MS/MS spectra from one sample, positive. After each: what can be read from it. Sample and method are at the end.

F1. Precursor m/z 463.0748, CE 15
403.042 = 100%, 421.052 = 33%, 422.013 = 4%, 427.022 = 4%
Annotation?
Ranked ion formulas (unconfirmed): C19H19N4O6S2+ (score 0.36, explains 82%).

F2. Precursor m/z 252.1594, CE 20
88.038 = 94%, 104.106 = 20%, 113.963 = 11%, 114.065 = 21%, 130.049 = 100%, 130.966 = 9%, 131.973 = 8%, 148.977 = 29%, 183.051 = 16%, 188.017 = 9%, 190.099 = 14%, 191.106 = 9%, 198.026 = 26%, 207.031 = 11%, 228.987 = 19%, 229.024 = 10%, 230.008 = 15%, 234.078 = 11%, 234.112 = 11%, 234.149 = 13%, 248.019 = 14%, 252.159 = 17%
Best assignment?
Best ion formula, uncertain: C14H22NO3+. This scan alone may not settle the call.

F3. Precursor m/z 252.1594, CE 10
88.038 = 7%, 114.065 = 9%, 130.049 = 50% = C5H8NO3+, 148.976 = 4%, 183.051 = 2%, 190.098 = 5%, 191.107 = 7% = C12H15O2+, 192.069 = 2%, 198.026 = 3%, 207.031 = 2%, 210.076 = 3%, 210.923 = 3%, 219.027 = 3%, 228.032 = 4%, 228.933 = 6%, 228.987 = 2%, 230.008 = 6%, 234.066 = 2%, 234.149 = 82% = C14H20NO2+, 235.152 = 5%, 248.019 = 5%, 252.159 = 100% = C14H22NO3+ (precursor)
What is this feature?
Ion C14H22NO3+, likely [M+H]+ of C14H21NO3; structure open. Confidence 0.74.
Structure candidates for C14H21NO3 [M+H]+, most likely first: (2,3-dimethoxyphenyl)-piperidin-4-ylmethanol, COc1cccc(C(O)C2CCNCC2)c1OC, p=0.07 | 3-(2,4-dimethoxyphenyl)-1-methylpiperidin-3-ol, COc1ccc(C2(O)CCCN(C)C2)c(OC)c1, p=0.04 | other, p=0.89

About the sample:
Species named by the depositors: Homo sapiens
Dataset: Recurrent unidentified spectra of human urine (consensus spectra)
